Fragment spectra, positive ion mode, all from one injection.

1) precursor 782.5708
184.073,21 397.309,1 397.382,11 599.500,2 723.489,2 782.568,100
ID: Likely the lipid PC 36:4 (C44H80NO8P, [M+H]+). Confidence 0.77. RT = 11.3 min.
Annotated peaks: 782.568 C44H81NO8P+ (precursor); 723.489 C41H72O8P+ (loss of C3H9N); 599.500 C39H67O4+; 397.382 C29H49+; 184.073 C5H15NO4P+

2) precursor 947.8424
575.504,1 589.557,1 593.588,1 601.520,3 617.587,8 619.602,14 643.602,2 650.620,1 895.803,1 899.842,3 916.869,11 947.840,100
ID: Tentative composition C61H112NaO5+. RT = 11.3 min.
Annotated peaks: 947.840 C61H112NaO5+ (precursor); 593.588 C39H77O3+; 589.557 C39H73O3+

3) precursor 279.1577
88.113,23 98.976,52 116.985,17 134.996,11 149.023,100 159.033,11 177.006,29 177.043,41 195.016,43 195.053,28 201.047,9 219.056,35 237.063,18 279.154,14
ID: C16H23O4+; most likely C16H22O4 as [M+H]+. No structure assigned. Much of the strong signal is not assigned to this ion. RT = 11.4 min

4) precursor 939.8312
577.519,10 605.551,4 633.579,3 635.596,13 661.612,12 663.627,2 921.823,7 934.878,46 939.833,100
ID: Ion formula C59H112NaO6+; adduct and structure open. This ion alone may not settle the call. RT = 11.4 min

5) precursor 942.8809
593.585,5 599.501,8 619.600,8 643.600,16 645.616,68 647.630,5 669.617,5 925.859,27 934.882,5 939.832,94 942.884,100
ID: Ion formula C61H116NO5+; adduct and structure open. Confidence 0.91. RT = 11.4 min.
Annotated peaks: 942.884 C61H116NO5+ (precursor); 925.859 C61H113O5+ (loss of NH3); 669.617 C45H81O3+; 647.630 C43H83O3+; 645.616 C43H81O3+; 643.600 C43H79O3+; 619.600 C41H79O3+; 593.585 C39H77O3+

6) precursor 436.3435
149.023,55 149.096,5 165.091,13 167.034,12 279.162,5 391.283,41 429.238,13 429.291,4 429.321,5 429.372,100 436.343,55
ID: Tentative composition C26H46NO4+. Confidence 0.57. RT = 11.4 min.
Annotated peaks: 436.343 C26H46NO4+ (precursor); 391.283 C24H39O4+ (loss of C2H7N); 167.034 C8H7O4+; 165.091 C10H13O2+; 149.096 C10H13O+; 149.023 C8H5O3+

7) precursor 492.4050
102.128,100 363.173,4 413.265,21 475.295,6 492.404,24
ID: Tentative composition C30H54NO4+. This scan alone may not settle the call. Confidence 0.80. RT = 11.5 min

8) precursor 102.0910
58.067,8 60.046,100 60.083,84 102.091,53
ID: Tentative composition C5H12NO+. RT = 13.9 min

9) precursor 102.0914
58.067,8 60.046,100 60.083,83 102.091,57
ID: Tentative composition C5H12NO+. RT = 14.6 min

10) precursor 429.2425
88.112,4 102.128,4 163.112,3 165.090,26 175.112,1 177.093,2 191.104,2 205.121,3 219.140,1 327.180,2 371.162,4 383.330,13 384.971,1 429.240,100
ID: Fragments with one fitting formula: 102.128 C6H16N+, 88.112 C5H14N+. No confident formula. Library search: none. RT = 15.1 min

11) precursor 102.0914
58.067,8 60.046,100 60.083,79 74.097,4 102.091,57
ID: Tentative composition C5H12NO+. RT = 15.5 min

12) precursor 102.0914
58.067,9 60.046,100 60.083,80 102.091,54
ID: Tentative composition C5H12NO+. RT = 16.8 min

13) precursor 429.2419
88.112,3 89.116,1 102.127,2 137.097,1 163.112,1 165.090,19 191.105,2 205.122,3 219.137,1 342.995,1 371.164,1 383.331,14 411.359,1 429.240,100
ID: Fragments with one fitting formula: 102.127 C6H16N+, 88.112 C5H14N+. No confident formula. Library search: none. RT = 17.0 min

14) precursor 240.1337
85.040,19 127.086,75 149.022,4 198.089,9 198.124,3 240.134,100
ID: Tentative composition C11H18N3O3+. Confidence 0.59. RT = 17.9 min.
Annotated peaks: 240.134 C11H18N3O3+ (precursor); 198.124 C9H16N3O2+ (loss of C2H2O); 198.089 C8H12N3O3+ (loss of C3H6); 127.086 C6H11N2O+; 85.040 C3H5N2O+

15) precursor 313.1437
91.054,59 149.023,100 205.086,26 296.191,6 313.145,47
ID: [M+H]+ of C19H20O4; probably Benzyl butyl phthalate, CCCCOC(=O)c1ccccc1C(=O)OCc1ccccc1 or a near isomer. Confidence 0.81. RT = 17.9 min.
Annotated peaks: 313.145 C19H21O4+ (precursor); 205.086 C12H13O3+; 149.023 C8H5O3+; 91.054 C7H7+
Chance of each structure for C19H20O4 [M+H]+: Benzyl butyl phthalate, CCCCOC(=O)c1ccccc1C(=O)OCc1ccccc1, p=45%; other, p=55%

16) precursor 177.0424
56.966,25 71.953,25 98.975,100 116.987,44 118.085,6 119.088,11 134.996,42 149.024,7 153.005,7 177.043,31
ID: Probably not a sample metabolite as such: calcium adduct ion, CaC5H13O4+. This scan alone may not settle the call. Confidence 0.94. RT = 18.0 min

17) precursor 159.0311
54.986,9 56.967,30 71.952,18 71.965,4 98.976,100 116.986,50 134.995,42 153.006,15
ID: Likely inorganic or metal-containing ion. Confidence 0.80. RT = 18.0 min

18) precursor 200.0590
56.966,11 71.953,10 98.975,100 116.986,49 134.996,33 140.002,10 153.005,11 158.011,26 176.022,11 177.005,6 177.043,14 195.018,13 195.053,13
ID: Probably not a sample metabolite as such: calcium adduct ion, CaC7H14NO3+. Confidence 0.80. RT = 18.0 min

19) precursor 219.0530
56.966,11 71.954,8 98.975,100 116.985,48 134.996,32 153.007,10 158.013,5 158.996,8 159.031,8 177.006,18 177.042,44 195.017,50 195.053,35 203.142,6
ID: Mass differences fit C2H2O to 177.042, C3H6 to 177.006. No confident formula. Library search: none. RT = 18.1 min

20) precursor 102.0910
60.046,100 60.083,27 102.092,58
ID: Tentative composition C5H12NO+. RT = 18.1 min

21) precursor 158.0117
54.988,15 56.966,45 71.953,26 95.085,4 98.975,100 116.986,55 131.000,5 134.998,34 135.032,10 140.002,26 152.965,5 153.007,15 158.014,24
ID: Likely inorganic or metal-containing ion. Confidence 0.80. RT = 18.1 min

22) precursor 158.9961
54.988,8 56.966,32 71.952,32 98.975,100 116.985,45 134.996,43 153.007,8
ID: Likely inorganic or metal-containing ion. Confidence 0.80. RT = 18.2 min

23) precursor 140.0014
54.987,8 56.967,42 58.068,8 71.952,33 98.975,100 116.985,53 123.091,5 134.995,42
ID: Likely inorganic or metal-containing ion. Confidence 0.80. RT = 18.3 min

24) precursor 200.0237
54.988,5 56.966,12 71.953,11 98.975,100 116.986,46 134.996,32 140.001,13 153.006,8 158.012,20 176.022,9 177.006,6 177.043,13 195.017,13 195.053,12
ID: Probably not a sample metabolite as such: calcium adduct ion, CaC6H10NO4+. Confidence 0.80. RT = 18.4 min

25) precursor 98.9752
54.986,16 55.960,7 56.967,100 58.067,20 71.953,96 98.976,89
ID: Likely inorganic or metal-containing ion. Confidence 0.80. RT = 18.4 min

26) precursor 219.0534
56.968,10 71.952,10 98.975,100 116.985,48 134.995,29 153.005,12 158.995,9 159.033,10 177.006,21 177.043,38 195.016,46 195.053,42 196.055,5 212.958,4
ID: Mass differences fit C2H2O to 177.043, C3H6 to 177.006, C2H4O2 to 159.033. No confident formula. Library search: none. RT = 18.4 min

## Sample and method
Sample origin: Mus musculus
Study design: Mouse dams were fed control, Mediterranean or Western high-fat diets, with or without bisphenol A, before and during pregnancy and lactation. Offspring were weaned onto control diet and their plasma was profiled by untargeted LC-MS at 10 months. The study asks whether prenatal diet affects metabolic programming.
Time: 10 months
Material: plasma
Treatment: maternal Mediterranean diet plus BPA
Title: Metabolomics Workbench ST000670 - GNPS - Exposure to high fat diets and bisphenol
Accession: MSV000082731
